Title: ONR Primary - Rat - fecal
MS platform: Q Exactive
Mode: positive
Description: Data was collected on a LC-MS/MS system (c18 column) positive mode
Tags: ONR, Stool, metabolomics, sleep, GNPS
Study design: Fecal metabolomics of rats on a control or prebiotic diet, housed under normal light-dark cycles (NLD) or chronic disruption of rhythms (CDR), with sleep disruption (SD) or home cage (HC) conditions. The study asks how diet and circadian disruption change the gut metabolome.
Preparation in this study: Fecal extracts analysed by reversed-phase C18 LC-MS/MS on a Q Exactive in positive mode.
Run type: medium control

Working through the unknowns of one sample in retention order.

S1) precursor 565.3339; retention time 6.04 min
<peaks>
565.333: 100 [C29H50NaO9+ precursor]
239.107: 29 [C16H15O2+]
335.219: 20 [C18H32NaO4+]
109.101: 12 [C8H13+]
95.086: 9 [C7H11+]
83.086: 9 [C6H11+]
67.055: 8 [C5H7+]
195.099: 8 [C9H16NaO3+]
137.060: 6 [C8H9O2+]
187.112: 6 [C13H15O+]
125.097: 6 [C8H13O+]
439.982: 6
79.054: 6 [C6H7+]
267.084: 6 [C11H16NaO6+]
107.086: 6 [C8H11+]
269.106: 6
97.101: 6 [C7H13+]
81.070: 5 [C6H9+]
169.918: 5
55.055: 5 [C4H7+]
91.054: 5 [C7H7+]
75.993: 5
104.883: 5
99.080: 4 [C6H11O+]
52.944: 4
</peaks>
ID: Tentative composition C29H50NaO9+.

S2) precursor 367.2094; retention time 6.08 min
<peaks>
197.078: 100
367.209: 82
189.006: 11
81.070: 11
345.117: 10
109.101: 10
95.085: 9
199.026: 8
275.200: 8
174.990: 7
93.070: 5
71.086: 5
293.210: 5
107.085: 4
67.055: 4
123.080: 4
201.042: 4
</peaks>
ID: Fragments with one fitting formula: 109.101 C8H13+, 95.085 C7H11+, 81.070 C6H9+.

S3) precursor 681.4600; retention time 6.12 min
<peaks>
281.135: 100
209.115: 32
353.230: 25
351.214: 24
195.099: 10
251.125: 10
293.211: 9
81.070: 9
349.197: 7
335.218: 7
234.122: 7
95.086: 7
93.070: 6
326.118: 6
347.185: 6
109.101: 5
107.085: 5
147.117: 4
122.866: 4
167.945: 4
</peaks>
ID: Fragments with one fitting formula: 109.101 C8H13+, 95.086 C7H11+, 93.070 C7H9+, 81.070 C6H9+.

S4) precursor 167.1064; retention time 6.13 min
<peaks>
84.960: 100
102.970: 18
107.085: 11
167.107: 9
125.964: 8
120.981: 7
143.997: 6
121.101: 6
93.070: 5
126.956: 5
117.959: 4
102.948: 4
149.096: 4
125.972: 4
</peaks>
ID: Ion formula C10H15O2+; adduct and structure open. This ion alone may not settle the call. Some main peaks are unassigned, so the spectrum may be mixed.

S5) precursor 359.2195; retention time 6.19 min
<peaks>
359.220: 100 [C20H32NaO4+ precursor]
317.210: 46 [C20H29O3+ loss of H3NaO]
318.213: 21
253.194: 13
95.086: 8 [C7H11+]
119.047: 8 [C6H8NaO+]
109.101: 7 [C8H13+]
313.179: 6
81.070: 6 [C6H9+]
145.101: 6 [C11H13+]
93.070: 6 [C7H9+]
300.204: 6
119.086: 5 [C9H11+]
133.101: 5 [C10H13+]
83.085: 4 [C6H11+]
149.095: 4
286.257: 4
152.995: 4
97.101: 4 [C7H13+]
188.032: 4
267.176: 4
107.085: 4 [C8H11+]
155.106: 4 [C9H15O2+]
67.054: 3 [C5H7+]
107.050: 3 [C7H7O+]
138.863: 3
55.055: 3 [C4H7+]
</peaks>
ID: Tentative composition C20H32NaO4+. This ion alone may not settle the call. Confidence 0.53.

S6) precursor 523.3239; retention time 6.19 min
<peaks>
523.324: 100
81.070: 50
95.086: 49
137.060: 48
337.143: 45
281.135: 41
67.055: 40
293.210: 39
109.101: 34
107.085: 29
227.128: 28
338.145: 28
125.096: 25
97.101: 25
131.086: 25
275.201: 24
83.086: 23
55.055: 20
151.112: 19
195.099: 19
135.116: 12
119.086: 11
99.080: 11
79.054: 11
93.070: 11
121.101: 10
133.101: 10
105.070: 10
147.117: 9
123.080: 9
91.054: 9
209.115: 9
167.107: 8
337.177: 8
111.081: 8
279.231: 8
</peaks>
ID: Fragments with one fitting formula: 167.107 C10H15O2+, 151.112 C10H15O+, 147.117 C11H15+, 137.060 C8H9O2+, 135.116 C10H15+, 133.101 C10H13+, 131.086 C10H11+, 125.096 C8H13O+, 123.080 C8H11O+, 121.101 C9H13+, 119.086 C9H11+, 111.081 C7H11O+, 109.101 C8H13+, 107.085 C8H11+, 105.070 C8H9+, 99.080 C6H11O+, 97.101 C7H13+, 95.086 C7H11+, 93.070 C7H9+, 91.054 C7H7+, 83.086 C6H11+, 81.070 C6H9+, 79.054 C6H7+, 67.055 C5H7+.

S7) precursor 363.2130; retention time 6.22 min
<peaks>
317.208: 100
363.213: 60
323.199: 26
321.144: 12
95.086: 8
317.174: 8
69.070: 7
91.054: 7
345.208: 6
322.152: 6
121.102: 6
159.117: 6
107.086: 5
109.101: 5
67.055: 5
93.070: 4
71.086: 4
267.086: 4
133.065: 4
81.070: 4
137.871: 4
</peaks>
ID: Ranked ion formulas (unconfirmed): C17H35N2O2S2+ 0.29. Mass differences fit CH2O2 to 317.208. Fragments with one fitting formula: 109.101 C8H13+, 107.086 C8H11+, 95.086 C7H11+, 91.054 C7H7+, 69.070 C5H9+.

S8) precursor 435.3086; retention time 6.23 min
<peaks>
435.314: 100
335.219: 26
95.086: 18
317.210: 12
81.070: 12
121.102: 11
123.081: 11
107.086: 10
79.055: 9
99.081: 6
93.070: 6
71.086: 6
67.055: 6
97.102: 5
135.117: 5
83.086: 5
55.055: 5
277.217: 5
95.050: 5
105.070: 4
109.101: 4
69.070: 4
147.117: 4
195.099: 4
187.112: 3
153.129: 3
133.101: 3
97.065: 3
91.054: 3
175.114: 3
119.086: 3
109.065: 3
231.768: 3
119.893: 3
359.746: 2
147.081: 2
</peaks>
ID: Fragments with one fitting formula: 147.117 C11H15+, 135.117 C10H15+, 133.101 C10H13+, 123.081 C8H11O+, 119.086 C9H11+, 109.101 C8H13+, 109.065 C7H9O+, 107.086 C8H11+, 105.070 C8H9+, 99.081 C6H11O+, 97.102 C7H13+, 95.086 C7H11+, 95.050 C6H7O+, 93.070 C7H9+, 91.054 C7H7+, 81.070 C6H9+.
